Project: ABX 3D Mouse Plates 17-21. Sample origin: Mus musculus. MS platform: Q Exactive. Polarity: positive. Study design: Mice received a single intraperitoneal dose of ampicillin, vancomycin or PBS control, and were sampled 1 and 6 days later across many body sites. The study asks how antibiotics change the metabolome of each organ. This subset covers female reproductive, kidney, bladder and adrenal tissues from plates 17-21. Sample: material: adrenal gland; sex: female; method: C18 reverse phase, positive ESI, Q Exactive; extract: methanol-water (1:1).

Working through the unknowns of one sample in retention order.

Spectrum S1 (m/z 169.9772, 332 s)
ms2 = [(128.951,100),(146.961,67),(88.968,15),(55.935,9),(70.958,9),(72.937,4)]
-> Likely inorganic or metal-containing ion. Estimated probability 0.80.

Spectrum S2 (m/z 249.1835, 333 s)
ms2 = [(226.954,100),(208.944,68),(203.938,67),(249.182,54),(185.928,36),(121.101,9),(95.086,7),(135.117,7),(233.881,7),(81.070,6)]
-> Likely inorganic or metal-containing ion. Estimated probability 0.80.

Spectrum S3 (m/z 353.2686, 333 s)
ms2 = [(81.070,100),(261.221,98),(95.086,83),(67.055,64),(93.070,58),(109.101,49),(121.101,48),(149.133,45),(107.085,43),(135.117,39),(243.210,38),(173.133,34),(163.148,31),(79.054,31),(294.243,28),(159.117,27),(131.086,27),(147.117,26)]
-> Tentatively the lipid MG 18:3 (C21H36O4, [M+H]+). Estimated probability 0.57.
Fragment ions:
67.055 C5H7+
79.054 C6H7+
81.070 C6H9+
93.070 C7H9+
95.086 C7H11+
107.085 C8H11+
109.101 C8H13+
121.101 C9H13+
131.086 C10H11+
135.117 C10H15+
147.117 C11H15+
149.133 C11H17+
159.117 C12H15+
163.148 C12H19+
173.133 C13H17+
243.210 C18H27+
261.221 C18H29O+ (loss of C3H8O3)

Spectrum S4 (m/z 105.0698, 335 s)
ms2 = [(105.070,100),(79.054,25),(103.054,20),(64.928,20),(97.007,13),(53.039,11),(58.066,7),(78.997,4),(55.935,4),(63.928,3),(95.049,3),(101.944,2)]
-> Composition C8H9+; not identified further. This scan alone may not settle the call.

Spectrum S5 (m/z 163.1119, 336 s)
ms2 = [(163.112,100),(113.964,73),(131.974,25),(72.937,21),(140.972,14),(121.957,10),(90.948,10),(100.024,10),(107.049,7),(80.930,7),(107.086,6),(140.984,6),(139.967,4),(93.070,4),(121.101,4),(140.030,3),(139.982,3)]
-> Best ion formula, uncertain: C11H15O+. Some main peaks are unassigned, so the spectrum may be mixed.

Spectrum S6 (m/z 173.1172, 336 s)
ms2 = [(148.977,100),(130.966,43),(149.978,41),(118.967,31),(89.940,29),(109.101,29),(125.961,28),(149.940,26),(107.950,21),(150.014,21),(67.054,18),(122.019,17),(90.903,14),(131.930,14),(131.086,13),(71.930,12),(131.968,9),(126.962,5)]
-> Best ion formula, uncertain: C9H17O3+. This scan alone may not settle the call. Some main peaks are unassigned, so the spectrum may be mixed.

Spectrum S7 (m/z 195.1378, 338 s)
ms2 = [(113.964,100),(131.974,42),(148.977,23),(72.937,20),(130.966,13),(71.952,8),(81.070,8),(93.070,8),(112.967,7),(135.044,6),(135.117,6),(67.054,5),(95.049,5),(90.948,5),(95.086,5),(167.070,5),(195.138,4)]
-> C12H19O2+; most likely C12H18O2 as [M+H]+. No structure assigned. Some main peaks are unassigned, so the spectrum may be mixed.

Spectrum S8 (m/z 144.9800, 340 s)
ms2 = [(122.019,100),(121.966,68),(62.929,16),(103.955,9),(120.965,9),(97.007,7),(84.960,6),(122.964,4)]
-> Likely inorganic or metal-containing ion. Estimated probability 0.80.

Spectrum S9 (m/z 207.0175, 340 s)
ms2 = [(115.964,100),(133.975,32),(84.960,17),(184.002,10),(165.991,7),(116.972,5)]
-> Likely inorganic or metal-containing ion. Estimated probability 0.80.

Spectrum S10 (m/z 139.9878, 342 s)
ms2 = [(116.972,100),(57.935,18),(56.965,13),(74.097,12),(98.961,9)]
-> Likely inorganic or metal-containing ion. This scan alone may not settle the call. Estimated probability 0.78.

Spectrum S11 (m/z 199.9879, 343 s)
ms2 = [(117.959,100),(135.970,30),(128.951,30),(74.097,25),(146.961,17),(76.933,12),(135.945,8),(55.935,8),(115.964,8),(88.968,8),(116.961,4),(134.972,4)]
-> Likely inorganic or metal-containing ion. Estimated probability 0.80.

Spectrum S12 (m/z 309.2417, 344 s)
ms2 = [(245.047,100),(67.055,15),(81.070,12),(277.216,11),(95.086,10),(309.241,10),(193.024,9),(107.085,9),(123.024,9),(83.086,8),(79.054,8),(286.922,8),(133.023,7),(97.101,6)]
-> Best ion formula, uncertain: C19H33O3+. This scan alone may not settle the call. Some main peaks are unassigned, so the spectrum may be mixed.

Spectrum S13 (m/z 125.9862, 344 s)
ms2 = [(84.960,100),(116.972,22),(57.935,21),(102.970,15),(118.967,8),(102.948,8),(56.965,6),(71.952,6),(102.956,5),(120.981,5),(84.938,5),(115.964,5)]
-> Likely inorganic or metal-containing ion. Estimated probability 0.80.

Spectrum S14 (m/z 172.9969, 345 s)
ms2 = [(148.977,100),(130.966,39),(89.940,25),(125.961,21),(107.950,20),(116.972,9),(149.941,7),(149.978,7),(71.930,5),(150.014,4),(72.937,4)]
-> Likely inorganic or metal-containing ion. Estimated probability 0.80.

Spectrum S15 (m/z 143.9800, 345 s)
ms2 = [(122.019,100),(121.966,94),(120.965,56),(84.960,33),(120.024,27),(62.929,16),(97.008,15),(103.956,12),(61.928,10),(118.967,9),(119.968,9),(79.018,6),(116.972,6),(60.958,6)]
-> Likely inorganic or metal-containing ion. Estimated probability 0.80.
